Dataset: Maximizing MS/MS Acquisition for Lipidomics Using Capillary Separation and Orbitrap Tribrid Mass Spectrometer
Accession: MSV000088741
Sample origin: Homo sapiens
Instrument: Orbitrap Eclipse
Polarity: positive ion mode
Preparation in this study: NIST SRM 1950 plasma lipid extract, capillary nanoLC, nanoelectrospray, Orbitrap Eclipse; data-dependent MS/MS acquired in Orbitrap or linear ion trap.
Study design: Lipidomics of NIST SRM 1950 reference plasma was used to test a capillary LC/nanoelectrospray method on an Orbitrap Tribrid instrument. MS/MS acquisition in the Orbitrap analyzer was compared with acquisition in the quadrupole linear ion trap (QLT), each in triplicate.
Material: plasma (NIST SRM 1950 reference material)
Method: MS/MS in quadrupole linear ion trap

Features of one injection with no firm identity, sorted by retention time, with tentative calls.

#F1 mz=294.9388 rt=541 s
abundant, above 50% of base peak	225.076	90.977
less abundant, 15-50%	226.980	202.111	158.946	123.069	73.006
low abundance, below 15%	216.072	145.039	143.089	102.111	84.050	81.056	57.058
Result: Reads as salt cluster ion (C4O4F6Na3+). This scan alone may not settle the call.

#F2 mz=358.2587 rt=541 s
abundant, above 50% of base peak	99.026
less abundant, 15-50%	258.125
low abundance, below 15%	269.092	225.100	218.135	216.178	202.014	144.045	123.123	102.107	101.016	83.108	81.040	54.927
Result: Tentative composition C19H36NO5+. This scan alone may not settle the call. Much of the strong signal is not assigned to this ion.

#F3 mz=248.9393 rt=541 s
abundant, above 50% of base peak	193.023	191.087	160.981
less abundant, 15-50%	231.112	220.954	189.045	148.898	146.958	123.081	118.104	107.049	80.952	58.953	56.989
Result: No formula scored well. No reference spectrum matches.

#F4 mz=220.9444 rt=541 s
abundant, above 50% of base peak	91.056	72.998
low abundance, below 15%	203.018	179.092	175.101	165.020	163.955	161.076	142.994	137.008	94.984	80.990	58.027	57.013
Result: Reads as siloxane background ion. This scan alone may not settle the call.

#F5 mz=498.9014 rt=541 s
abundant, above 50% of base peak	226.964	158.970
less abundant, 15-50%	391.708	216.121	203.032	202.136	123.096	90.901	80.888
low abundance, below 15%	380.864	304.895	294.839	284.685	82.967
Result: Reads as salt cluster ion (C7H3O10F6Na6+). This scan alone may not settle the call.

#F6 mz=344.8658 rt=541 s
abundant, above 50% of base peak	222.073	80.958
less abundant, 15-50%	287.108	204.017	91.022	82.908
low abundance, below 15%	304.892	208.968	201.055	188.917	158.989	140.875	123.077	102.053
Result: Reads as inorganic or metal-containing ion. This scan alone may not settle the call.

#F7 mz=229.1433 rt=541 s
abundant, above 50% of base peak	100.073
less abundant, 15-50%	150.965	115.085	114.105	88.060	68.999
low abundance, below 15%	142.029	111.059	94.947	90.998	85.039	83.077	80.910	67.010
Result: Tentative composition C12H21O4+. Another ion of the same compound would help confirm this.

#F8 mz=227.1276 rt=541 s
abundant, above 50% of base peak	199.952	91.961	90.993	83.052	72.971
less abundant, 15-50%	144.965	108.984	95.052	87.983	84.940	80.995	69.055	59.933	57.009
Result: The ion is C12H19O4+. This scan alone may not settle the call. Much of the strong signal is not assigned to this ion.

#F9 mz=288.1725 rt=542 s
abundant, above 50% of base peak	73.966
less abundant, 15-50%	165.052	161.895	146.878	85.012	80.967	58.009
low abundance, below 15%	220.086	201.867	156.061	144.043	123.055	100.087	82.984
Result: No formula scored well. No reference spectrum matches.

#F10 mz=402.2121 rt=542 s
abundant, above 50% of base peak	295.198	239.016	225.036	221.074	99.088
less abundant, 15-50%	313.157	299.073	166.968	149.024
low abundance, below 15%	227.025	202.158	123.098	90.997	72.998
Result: Reads as siloxane background ion. This scan alone may not settle the call.

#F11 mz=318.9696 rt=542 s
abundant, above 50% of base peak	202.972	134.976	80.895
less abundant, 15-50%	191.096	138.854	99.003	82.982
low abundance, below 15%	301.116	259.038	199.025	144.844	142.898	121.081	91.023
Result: Reads as inorganic or metal-containing ion. This scan alone may not settle the call.

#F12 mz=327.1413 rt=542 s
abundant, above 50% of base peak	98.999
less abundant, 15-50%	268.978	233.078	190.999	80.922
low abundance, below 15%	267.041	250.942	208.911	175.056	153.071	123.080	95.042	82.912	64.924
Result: No formula scored well. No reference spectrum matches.

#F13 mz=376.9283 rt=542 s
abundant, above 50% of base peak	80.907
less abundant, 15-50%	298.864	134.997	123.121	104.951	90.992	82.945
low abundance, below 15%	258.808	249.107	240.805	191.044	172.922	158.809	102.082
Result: Reads as inorganic or metal-containing ion.

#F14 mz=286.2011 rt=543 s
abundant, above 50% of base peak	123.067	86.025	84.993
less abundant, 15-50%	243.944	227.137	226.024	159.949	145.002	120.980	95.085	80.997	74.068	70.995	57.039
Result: No formula scored well. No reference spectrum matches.

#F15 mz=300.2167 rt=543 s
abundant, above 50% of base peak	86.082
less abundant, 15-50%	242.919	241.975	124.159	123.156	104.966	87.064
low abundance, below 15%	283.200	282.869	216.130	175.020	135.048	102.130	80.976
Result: Tentative composition C16H30NO4+. Much of the strong signal is not assigned to this ion.

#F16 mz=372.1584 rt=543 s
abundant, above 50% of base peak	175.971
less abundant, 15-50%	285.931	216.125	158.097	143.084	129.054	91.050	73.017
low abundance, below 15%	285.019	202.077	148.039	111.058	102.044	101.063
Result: The ion is C19H23ClN5O+. This scan alone may not settle the call.

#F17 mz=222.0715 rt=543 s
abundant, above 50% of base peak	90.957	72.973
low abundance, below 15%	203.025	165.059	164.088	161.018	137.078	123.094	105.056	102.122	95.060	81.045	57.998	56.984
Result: No formula scored well. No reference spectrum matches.

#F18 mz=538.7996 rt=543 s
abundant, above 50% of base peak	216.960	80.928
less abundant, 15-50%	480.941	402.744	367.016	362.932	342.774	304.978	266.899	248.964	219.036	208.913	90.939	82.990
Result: Reads as inorganic or metal-containing ion.

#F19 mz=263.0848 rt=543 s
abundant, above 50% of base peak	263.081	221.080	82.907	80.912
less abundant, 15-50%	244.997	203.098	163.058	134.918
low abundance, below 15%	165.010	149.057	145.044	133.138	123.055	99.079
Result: No formula scored well. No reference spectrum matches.

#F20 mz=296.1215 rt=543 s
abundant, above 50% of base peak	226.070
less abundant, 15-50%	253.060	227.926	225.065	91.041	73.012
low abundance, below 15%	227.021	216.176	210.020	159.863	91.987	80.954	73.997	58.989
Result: Tentative composition C17H18N3S+. This scan alone may not settle the call.

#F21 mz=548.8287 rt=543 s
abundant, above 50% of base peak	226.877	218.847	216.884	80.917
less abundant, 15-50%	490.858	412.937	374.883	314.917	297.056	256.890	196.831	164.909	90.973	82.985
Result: Reads as inorganic or metal-containing ion.

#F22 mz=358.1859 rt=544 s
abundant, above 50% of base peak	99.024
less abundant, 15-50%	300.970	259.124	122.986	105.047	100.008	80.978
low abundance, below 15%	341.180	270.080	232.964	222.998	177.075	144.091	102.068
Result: The ion is C17H28NO7+. This scan alone may not settle the call. Much of the strong signal is not assigned to this ion.

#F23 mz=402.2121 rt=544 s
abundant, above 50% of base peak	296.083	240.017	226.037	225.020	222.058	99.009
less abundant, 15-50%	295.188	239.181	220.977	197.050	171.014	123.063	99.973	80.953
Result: Reads as siloxane background ion. This scan alone may not settle the call.

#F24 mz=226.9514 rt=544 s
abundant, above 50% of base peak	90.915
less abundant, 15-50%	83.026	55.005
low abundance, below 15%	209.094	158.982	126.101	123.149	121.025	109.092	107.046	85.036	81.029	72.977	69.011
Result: Reads as inorganic or metal-containing ion. This scan alone may not settle the call.

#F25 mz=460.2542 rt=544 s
abundant, above 50% of base peak	460.253 [C22H38NO9+ precursor]	246.082 [C6H16NO9+]	216.113 [C14H16O2+•]
less abundant, 15-50%	360.189	159.004	123.155	102.052
low abundance, below 15%	320.112	299.995	225.118	206.044 [C10H8NO4+]	189.004	167.048 [C12H7O+]	145.055
Result: Tentative composition C22H38NO9+. This scan alone may not settle the call.

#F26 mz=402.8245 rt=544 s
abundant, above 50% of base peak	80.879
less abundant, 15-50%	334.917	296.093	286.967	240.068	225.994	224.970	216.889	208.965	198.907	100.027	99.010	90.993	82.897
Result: Reads as inorganic or metal-containing ion. This scan alone may not settle the call.

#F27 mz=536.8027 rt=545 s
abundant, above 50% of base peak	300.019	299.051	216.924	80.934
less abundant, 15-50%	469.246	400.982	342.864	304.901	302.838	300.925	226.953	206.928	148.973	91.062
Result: Reads as inorganic or metal-containing ion.

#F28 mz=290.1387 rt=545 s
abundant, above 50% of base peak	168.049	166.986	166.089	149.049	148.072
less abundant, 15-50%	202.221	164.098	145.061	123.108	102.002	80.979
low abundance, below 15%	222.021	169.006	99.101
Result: Tentative composition C16H20NO4+. Much of the strong signal is not assigned to this ion.

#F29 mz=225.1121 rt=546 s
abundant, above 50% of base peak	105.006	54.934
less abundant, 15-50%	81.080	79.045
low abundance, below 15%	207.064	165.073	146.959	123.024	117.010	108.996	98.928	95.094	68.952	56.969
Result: The ion is C12H17O4+. This scan alone may not settle the call. Much of the strong signal is not assigned to this ion.
